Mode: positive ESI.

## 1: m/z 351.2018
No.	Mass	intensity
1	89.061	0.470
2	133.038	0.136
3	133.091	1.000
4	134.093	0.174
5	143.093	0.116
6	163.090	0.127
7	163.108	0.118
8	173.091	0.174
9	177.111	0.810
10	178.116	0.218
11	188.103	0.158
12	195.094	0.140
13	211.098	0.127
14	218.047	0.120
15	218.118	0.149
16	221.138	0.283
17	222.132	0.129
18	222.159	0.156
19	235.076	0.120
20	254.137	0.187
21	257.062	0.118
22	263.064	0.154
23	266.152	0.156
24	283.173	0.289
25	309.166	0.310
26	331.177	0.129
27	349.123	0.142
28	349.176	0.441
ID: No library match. Formula: undetermined. Precursor loses C5H7NO3 to 222.159. Small ions: 89.061 C4H9O2+. Possible markers: 89.061 (polyethylene glycol unit). Observed at 3.1 min.

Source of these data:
Source given for the study: environmental samples
Acquired on: maXis
Sample: treatment: cadaver decomposition; method: reverse phase C18, positive ESI, maXis II; material: soil swab near human cadaver; setting: temperate forest facility
Dataset: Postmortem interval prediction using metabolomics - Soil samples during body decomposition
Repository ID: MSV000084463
